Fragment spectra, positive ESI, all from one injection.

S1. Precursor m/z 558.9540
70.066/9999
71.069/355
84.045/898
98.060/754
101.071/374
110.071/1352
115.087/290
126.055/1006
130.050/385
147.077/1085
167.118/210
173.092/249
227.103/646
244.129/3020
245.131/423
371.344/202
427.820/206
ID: Low-mass fragments fit 147.077 C5H11N2O3+, 126.055 C6H8NO2+, 110.071 C5H8N3+, 98.060 C5H8NO+, 84.045 C4H6NO+, 70.066 C4H8N+. Retention time: 1.1 min.

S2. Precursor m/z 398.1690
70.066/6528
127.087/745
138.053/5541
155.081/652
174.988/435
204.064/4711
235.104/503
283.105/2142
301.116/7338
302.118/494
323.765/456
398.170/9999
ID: Tentatively Pro-Tyr-Pro, O=C(NC(Cc1ccc(O)cc1)C(=O)N1CCCC1C(=O)O)C1CCCN1 or a related isomer (C19H25N3O5, [M+Na]+). Estimated probability 0.60. Retention time: 1.2 min.
Peak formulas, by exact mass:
70.066 = C4H8N+
127.087 = C6H11N2O+
138.053 = C5H9NNaO2+
204.064 = C9H11NNaO3+ (loss of C10H14N2O2)
283.105 = C14H16N2NaO3+ (loss of C5H9NO2)
301.116 = C14H18N2NaO4+ (loss of C5H7NO)
398.170 = C19H25N3NaO5+ (precursor)
Candidates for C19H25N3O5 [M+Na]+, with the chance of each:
0.60 Pro-Tyr-Pro, O=C(NC(Cc1ccc(O)cc1)C(=O)N1CCCC1C(=O)O)C1CCCN1
0.40 none of these

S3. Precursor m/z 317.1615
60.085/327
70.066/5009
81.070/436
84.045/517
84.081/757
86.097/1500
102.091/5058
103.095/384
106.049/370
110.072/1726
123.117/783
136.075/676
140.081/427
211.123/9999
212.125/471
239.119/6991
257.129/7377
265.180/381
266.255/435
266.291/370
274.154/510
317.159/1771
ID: Low-mass fragments fit 123.117 C9H15+, 102.091 C5H12NO+, 86.097 C5H12N+, 84.081 C5H10N+, 84.045 C4H6NO+, 70.066 C4H8N+. Tentative formulas, best first: C16H21N4O3+, score 0.42. Retention time: 2.3 min.

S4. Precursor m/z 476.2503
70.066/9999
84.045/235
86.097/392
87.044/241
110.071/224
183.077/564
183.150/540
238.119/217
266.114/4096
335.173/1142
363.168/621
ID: Ion formula probably C23H34N5O6+. Another ion of the same compound would help confirm this. Estimated probability 0.56. Retention time: 2.5 min.
Peak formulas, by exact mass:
70.066 = C4H8N+
183.077 = C8H11N2O3+
183.150 = C10H19N2O+
266.114 = C12H16N3O4+
363.168 = C17H23N4O5+ (loss of C6H11NO)

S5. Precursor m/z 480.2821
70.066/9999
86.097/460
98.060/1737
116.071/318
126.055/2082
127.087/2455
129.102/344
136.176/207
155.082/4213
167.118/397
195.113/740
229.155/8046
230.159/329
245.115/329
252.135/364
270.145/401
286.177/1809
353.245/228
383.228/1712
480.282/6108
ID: Low-mass fragments fit 155.082 C7H11N2O2+, 127.087 C6H11N2O+, 126.055 C6H8NO2+, 98.060 C5H8NO+, 70.066 C4H8N+. Tentative formulas, best first: C23H38N5O6+, score 0.14. Retention time: 2.6 min.

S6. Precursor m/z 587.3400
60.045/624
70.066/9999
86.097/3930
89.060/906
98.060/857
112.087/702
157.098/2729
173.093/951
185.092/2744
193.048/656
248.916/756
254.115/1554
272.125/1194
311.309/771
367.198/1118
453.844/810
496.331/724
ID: Low-mass fragments fit 173.093 C7H13N2O3+, 157.098 C7H13N2O2+, 112.087 C5H10N3+, 98.060 C5H8NO+, 89.060 C4H9O2+, 86.097 C5H12N+, 70.066 C4H8N+, 60.045 C2H6NO+. Tentative formulas, best first: C26H47N6O9+, score 0.33. Retention time: 2.8 min.

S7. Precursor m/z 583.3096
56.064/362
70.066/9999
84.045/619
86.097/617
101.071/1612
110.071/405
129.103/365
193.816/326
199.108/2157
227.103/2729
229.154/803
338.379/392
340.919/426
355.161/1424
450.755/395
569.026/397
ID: Ion C26H43N6O9+, likely [M+H]+ of C26H42N6O9; structure open. Estimated probability 0.85. Retention time: 3.0 min.
Peak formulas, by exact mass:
70.066 = C4H8N+
84.045 = C4H6NO+
86.097 = C5H12N+
101.071 = C4H9N2O+
110.071 = C5H8N3+
199.108 = C9H15N2O3+
227.103 = C10H15N2O4+
229.154 = C11H21N2O3+
355.161 = C15H23N4O6+

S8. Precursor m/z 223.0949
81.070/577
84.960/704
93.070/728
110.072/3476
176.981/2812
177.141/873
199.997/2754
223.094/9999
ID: Low-mass fragments fit 110.072 C5H8N3+, 93.070 C7H9+, 81.070 C6H9+. Retention time: 3.0 min.

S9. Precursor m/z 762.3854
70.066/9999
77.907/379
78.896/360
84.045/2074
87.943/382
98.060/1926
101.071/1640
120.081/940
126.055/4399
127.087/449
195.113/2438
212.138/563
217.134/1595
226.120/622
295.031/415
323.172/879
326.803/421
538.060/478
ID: Ion C39H52N7O9+, likely [M+H]+ of C39H51N7O9; structure open. Estimated probability 0.81. Retention time: 3.0 min.
Peak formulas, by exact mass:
70.066 = C4H8N+
84.045 = C4H6NO+
98.060 = C5H8NO+
101.071 = C4H9N2O+
120.081 = C8H10N+
126.055 = C6H8NO2+
127.087 = C6H11N2O+
195.113 = C10H15N2O2+
217.134 = C13H17N2O+
226.120 = C10H16N3O3+
295.031 = C10H7N4O7+

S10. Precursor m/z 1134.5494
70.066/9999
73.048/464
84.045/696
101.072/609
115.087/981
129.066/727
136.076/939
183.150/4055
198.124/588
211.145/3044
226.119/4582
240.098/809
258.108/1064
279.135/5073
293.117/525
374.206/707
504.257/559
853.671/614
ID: Ion formula probably C54H76N11O16+. Estimated probability 0.61. Retention time: 3.0 min.
Peak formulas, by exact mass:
70.066 = C4H8N+
84.045 = C4H6NO+
101.072 = C4H9N2O+
115.087 = C5H11N2O+
129.066 = C5H9N2O2+
136.076 = C8H10NO+
183.150 = C10H19N2O+
198.124 = C9H16N3O2+
211.145 = C11H19N2O2+
226.119 = C10H16N3O3+
240.098 = C10H14N3O4+
258.108 = C10H16N3O5+
374.206 = C16H24N9O2+

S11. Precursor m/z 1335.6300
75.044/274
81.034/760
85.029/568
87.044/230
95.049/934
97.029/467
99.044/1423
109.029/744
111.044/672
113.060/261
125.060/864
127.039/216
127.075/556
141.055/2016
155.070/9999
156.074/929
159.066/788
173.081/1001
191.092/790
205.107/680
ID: Low-mass fragments fit 155.070 C8H11O3+, 141.055 C7H9O3+, 127.075 C7H11O2+, 125.060 C7H9O2+, 111.044 C6H7O2+, 109.029 C6H5O2+, 99.044 C5H7O2+, 95.049 C6H7O+, 85.029 C4H5O2+, 81.034 C5H5O+. Retention time: 5.0 min.

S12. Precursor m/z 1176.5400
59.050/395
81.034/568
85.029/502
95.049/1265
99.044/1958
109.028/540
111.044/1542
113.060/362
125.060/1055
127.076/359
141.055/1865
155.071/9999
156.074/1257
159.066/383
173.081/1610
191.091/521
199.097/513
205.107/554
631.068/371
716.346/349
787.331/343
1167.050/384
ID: Low-mass fragments fit 155.071 C8H11O3+, 141.055 C7H9O3+, 125.060 C7H9O2+, 111.044 C6H7O2+, 109.028 C6H5O2+, 99.044 C5H7O2+, 95.049 C6H7O+, 85.029 C4H5O2+, 81.034 C5H5O+. Retention time: 5.2 min.

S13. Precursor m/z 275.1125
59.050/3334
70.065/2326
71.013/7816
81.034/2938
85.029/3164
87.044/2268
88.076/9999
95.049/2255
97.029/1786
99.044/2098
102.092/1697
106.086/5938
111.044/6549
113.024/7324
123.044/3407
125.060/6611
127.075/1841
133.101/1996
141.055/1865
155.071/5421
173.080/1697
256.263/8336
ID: Losses from the precursor: C6H12O6 to 95.049. Low-mass fragments fit 155.071 C8H11O3+, 141.055 C7H9O3+, 125.060 C7H9O2+, 123.044 C7H7O2+, 113.024 C5H5O3+, 111.044 C6H7O2+, 106.086 C4H12NO2+, 102.092 C5H12NO+, 99.044 C5H7O2+, 97.029 C5H5O2+, 95.049 C6H7O+, 88.076 C4H10NO+, 87.044 C4H7O2+, 85.029 C4H5O2+, 81.034 C5H5O+, 71.013 C3H3O2+, 70.065 C4H8N+, 59.050 C3H7O+. Retention time: 5.2 min.

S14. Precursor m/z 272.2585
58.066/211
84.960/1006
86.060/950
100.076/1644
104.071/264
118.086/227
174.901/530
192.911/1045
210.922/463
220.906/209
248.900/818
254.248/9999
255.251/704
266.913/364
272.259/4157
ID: Ion C16H34NO2+, likely [M+H]+ of C16H33NO2; structure open. Estimated probability 0.79. Retention time: 5.2 min.
Peak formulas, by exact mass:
86.060 = C4H8NO+ (loss of C12H26O)
100.076 = C5H10NO+ (loss of C11H24O)
254.248 = C16H32NO+ (loss of H2O)
272.259 = C16H34NO2+ (precursor)
Candidates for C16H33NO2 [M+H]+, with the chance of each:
0.11 CCCCCCCCCCCCN1CCOC(O)C1 (in silico)
0.89 none of these

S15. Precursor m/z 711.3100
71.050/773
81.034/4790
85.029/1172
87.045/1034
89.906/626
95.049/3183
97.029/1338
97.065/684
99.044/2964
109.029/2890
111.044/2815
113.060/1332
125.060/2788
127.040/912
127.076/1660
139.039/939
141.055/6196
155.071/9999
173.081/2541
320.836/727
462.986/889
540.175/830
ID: Low-mass fragments fit 155.071 C8H11O3+, 141.055 C7H9O3+, 127.076 C7H11O2+, 127.040 C6H7O3+, 125.060 C7H9O2+, 113.060 C6H9O2+, 111.044 C6H7O2+, 109.029 C6H5O2+, 99.044 C5H7O2+, 97.065 C6H9O+, 97.029 C5H5O2+, 95.049 C6H7O+, 87.045 C4H7O2+, 85.029 C4H5O2+, 81.034 C5H5O+, 71.050 C4H7O+. Tentative formulas, best first: C31H51O18+, score 0.31. Retention time: 5.2 min.

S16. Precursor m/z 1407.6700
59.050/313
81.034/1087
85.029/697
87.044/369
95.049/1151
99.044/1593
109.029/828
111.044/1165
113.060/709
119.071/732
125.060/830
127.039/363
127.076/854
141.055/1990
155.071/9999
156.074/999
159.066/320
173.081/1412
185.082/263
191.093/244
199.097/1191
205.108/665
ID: Low-mass fragments fit 155.071 C8H11O3+, 141.055 C7H9O3+, 127.076 C7H11O2+, 125.060 C7H9O2+, 119.071 C5H11O3+, 113.060 C6H9O2+, 111.044 C6H7O2+, 109.029 C6H5O2+, 99.044 C5H7O2+, 95.049 C6H7O+, 85.029 C4H5O2+, 81.034 C5H5O+. Retention time: 5.3 min.

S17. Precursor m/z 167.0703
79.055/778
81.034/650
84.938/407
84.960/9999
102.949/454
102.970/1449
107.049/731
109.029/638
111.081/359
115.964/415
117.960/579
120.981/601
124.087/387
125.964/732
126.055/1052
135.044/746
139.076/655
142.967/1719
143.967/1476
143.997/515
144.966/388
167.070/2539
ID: Ion formula probably C9H11O3+. Much of the strong signal is not assigned to this ion. Retention time: 5.3 min.

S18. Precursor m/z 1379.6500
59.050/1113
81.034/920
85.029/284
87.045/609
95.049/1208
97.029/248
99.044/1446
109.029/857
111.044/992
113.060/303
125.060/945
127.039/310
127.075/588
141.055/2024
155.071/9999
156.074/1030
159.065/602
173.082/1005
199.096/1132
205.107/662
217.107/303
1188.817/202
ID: Ion formula probably C65H103O31+. Estimated probability 0.82. Retention time: 5.4 min.
Peak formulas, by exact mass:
59.050 = C3H7O+
81.034 = C5H5O+
87.045 = C4H7O2+
95.049 = C6H7O+
99.044 = C5H7O2+
109.029 = C6H5O2+
111.044 = C6H7O2+
125.060 = C7H9O2+
127.075 = C7H11O2+
141.055 = C7H9O3+
155.071 = C8H11O3+
159.065 = C7H11O4+
173.082 = C8H13O4+
199.096 = C10H15O4+
205.107 = C9H17O5+

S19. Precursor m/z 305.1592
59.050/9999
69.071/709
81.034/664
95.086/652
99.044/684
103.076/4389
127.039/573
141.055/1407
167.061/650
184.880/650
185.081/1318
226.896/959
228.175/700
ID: Tentative formulas, best first: C14H25O7+, score 0.84. The first would be C14H24O7 as [M+H]+. Under C14H25O7+: fragment formulas: 185.081 C9H13O4+, 141.055 C7H9O3+, 127.039 C6H7O3+, 103.076 C5H11O2+, 99.044 C5H7O2+, 95.086 C7H11+, 81.034 C5H5O+, 69.071 C5H9+, 59.050 C3H7O+. Retention time: 5.4 min.

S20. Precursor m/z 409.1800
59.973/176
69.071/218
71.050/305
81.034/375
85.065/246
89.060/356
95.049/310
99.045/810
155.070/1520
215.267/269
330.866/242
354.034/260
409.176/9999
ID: Tentative formulas, best first: C28H25O3+, score 0.68. Under C28H25O3+: peaks explained: 155.070 C8H11O3+, 99.045 C5H7O2+, 95.049 C6H7O+, 85.065 C5H9O+, 81.034 C5H5O+, 71.050 C4H7O+, 69.071 C5H9+. Retention time: 5.5 min.

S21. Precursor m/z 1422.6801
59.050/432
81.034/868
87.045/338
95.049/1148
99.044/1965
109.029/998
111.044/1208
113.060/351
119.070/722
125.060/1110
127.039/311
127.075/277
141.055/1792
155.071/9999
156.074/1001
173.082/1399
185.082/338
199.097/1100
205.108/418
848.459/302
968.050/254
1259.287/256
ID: Low-mass fragments fit 155.071 C8H11O3+, 141.055 C7H9O3+, 125.060 C7H9O2+, 119.070 C5H11O3+, 111.044 C6H7O2+, 109.029 C6H5O2+, 99.044 C5H7O2+, 95.049 C6H7O+, 81.034 C5H5O+. Retention time: 5.7 min.

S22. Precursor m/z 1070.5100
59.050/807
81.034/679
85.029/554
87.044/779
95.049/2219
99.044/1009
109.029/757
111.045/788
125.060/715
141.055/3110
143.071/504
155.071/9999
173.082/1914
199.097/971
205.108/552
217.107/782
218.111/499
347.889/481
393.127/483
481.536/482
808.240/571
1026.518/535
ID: Low-mass fragments fit 155.071 C8H11O3+, 143.071 C7H11O3+, 141.055 C7H9O3+, 111.045 C6H7O2+, 109.029 C6H5O2+, 99.044 C5H7O2+, 95.049 C6H7O+, 87.044 C4H7O2+, 85.029 C4H5O2+, 81.034 C5H5O+, 59.050 C3H7O+. Retention time: 5.7 min.

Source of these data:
Organism: Homo sapiens
Mass spectrometer: Q Exactive
Study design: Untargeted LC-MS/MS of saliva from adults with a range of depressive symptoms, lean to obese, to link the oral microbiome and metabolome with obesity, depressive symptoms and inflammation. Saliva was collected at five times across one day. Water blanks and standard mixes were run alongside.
Extract: 80% methanol
Material: saliva
Time: 19:00 h
Project: SEED - Saliva Dataset
